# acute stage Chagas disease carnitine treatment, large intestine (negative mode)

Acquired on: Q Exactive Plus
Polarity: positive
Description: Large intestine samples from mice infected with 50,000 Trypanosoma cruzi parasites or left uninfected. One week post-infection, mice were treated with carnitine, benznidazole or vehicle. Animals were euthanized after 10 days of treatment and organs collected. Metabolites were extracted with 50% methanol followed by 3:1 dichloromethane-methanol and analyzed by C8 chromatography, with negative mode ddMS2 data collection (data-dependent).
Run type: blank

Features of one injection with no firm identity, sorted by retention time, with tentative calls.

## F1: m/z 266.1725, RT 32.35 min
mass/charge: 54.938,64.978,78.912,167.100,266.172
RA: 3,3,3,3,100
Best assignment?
Ion formula C13H25NNaO3+; adduct and structure open. Another ion of the same compound would help confirm this.

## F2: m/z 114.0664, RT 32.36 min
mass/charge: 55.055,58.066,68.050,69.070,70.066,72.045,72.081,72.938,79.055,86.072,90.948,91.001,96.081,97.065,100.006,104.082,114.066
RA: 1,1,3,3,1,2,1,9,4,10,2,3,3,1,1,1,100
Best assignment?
[M+H]+ of C4H7N3O; a weak lead is Creatinine, CN1CC(=O)NC1=N or something close to it.

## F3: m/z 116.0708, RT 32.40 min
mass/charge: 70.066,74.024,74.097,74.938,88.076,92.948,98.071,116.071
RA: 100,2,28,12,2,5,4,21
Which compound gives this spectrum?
[M+H]+ of C5H9NO2, probably Proline, O=C(O)C1CCCN1.
Peaks: 116.071: C5H10NO2+ precursor; 70.066: C4H8N+ pyrrolinium (proline/pyrrolidine immonium)
Chance of each structure for C5H9NO2 [M+H]+: 81% Proline, O=C(O)C1CCCN1; 3% 2-(prop-1-enylamino)acetic acid, CC=CNCC(=O)O; 16% something else

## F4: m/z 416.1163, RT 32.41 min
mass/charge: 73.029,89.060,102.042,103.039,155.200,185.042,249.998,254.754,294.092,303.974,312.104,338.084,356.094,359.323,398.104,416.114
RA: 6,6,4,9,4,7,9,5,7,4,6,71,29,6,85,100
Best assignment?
Likely formula C15H23NO11 ([M+Na]+, ion C15H23NNaO11+).

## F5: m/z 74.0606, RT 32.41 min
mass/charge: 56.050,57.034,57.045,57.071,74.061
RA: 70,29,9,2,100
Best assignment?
Best ion formula, uncertain: C3H8NO+.
Peaks: 74.061: C3H8NO+ precursor; 57.034: C3H5O+; 56.050: C3H6N+
Chance of each structure for C3H7NO [M+H]+: 15% 2-aminoprop-2-en-1-ol, C=C(N)CO; 11% N-Methylacetamide, CNC(C)=O; 9% Propanamide, CCC(N)=O; 8% 3-aminoprop-2-en-1-ol, NC=CCO; 7% Aminoacetone, CC(=O)CN; 50% something else

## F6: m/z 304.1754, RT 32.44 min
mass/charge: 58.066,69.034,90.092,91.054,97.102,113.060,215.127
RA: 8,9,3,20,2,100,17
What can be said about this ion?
[M+NH4]+ of C14H22O6, probably C=C(C)C(=O)OCCOCCOCCOC(=O)C(=C)C.
Peaks: 215.127: C11H19O4+; 113.060: C6H9O2+ from *CCOC(=O)C(=C)C; 91.054: C7H7+; 69.034: C4H5O+ from *C(=O)C(=C)C
Chance of each structure for C14H22O6 [M+NH4]+: 74% C=C(C)C(=O)OCCOCCOCCOC(=O)C(=C)C; 26% something else

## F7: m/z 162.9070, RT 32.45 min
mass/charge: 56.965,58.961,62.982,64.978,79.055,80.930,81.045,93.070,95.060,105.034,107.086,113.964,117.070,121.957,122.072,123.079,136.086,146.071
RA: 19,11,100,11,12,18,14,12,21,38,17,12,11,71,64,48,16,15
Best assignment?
No annotation.

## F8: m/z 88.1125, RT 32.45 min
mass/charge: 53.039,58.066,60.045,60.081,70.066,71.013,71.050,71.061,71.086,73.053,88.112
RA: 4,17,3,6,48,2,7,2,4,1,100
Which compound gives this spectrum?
Likely formula C5H13N ([M+H]+, ion C5H14N+).

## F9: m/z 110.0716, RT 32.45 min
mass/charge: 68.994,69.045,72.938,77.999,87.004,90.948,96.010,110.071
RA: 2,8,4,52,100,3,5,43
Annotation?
Likely formula C5H7N3 ([M+H]+, ion C5H8N3+). Some main peaks are unassigned, so the spectrum may be mixed.

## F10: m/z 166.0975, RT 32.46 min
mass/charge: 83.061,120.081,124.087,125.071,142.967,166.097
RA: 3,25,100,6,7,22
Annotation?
Likely formula C8H11N3O ([M+H]+, ion C8H12N3O+).
Peaks: 166.097: C8H12N3O+ precursor; 125.071: C6H9N2O+; 124.087: C6H10N3+

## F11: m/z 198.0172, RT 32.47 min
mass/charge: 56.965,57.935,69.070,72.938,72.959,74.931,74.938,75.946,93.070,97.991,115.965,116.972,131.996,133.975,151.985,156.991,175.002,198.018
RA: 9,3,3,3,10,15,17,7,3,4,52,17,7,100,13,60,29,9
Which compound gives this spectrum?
Reads as inorganic or metal-containing ion.

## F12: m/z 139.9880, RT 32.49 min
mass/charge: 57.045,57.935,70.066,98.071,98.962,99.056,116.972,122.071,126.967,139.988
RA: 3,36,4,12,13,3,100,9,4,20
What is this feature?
No confident match or formula.

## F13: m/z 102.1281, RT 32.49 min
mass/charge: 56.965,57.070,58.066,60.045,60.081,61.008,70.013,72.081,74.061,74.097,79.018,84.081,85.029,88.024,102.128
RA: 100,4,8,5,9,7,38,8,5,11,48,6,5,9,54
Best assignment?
Precursor loses C2H4 to 74.097. Low-mass fragments fit 74.097 C4H12N+.

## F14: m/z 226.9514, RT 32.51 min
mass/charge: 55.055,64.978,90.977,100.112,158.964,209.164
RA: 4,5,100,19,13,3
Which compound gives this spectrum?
Reads as salt cluster ion (C3H3O6Na4+).

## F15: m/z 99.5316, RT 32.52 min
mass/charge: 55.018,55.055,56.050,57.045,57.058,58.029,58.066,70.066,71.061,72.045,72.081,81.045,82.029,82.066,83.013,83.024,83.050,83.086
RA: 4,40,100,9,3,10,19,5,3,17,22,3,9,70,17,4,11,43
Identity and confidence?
Unassigned.

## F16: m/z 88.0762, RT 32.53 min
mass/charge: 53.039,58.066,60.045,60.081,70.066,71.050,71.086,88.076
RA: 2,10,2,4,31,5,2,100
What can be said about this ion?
Likely formula C4H9NO ([M+H]+, ion C4H10NO+).
Peaks: 88.076: C4H10NO+ precursor; 71.050: C4H7O+; 70.066: C4H8N+; 60.081: C3H10N+; 60.045: C2H6NO+; 58.066: C3H8N+; 53.039: C4H5+
Chance of each structure for C4H9NO [M+H]+: 7% 2-methylazetidin-2-ol, CC1(O)CCN1; 5% 3-aminobut-3-en-2-ol, C=C(N)C(C)O; 3% 1-imino-2-methylpropan-2-ol, CC(C)(O)C=N; 85% something else

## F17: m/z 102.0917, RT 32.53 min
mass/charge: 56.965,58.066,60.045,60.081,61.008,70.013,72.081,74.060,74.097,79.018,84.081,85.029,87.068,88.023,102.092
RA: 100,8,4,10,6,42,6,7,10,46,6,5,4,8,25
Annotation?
Precursor loses CO to 74.097. Low-mass fragments fit 84.081 C5H10N+, 74.097 C4H12N+, 74.060 C3H8NO+, 72.081 C4H10N+.

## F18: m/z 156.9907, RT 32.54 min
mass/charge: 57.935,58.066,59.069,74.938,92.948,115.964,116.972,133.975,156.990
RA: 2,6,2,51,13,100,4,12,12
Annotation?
Reads as inorganic or metal-containing ion.

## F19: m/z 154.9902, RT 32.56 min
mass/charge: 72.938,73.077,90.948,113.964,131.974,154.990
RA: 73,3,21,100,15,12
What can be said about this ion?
Reads as inorganic or metal-containing ion.

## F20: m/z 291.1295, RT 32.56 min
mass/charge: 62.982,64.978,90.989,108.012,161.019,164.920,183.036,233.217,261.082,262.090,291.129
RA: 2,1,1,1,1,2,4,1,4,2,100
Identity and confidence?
Best ion formula, uncertain: C20H20P+. The call may need more than this one scan.
Peaks: 291.129: C20H20P+ precursor; 262.090: C18H15P+•; 261.082: C18H14P+; 183.036: C12H8P+; 108.012: C6H5P+•
Chance of each structure for C20H20P [M]+: 52% Ethyltriphenylphosphonium, CC[P+](c1ccccc1)(c1ccccc1)c1ccccc1; 48% something else

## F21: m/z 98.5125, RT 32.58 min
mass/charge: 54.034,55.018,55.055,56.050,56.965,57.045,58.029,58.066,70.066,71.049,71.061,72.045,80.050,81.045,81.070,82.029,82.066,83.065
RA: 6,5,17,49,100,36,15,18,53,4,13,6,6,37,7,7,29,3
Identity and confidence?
Not annotated.

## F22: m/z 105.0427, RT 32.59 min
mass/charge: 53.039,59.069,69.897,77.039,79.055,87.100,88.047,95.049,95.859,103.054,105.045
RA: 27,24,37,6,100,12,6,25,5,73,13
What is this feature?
Unknown.

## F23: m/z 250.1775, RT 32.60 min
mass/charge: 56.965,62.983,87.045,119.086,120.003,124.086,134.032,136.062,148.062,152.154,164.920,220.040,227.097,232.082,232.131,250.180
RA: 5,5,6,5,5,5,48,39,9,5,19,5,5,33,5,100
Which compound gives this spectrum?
Low-mass fragments fit 148.062 C6H6N5+, 136.062 C5H6N5+, 87.045 C4H7O2+. Commonly read as 136.062 (protonated adenine), though other structures fit.

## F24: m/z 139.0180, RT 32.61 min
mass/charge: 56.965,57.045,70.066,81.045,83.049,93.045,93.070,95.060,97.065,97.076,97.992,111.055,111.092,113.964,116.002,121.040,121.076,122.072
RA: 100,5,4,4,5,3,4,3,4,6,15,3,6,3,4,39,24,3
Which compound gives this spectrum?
No confident match or formula.

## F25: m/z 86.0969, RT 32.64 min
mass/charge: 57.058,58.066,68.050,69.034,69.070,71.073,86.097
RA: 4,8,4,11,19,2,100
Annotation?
Precursor loses NH3 to 69.070, C2H4 to 58.066.
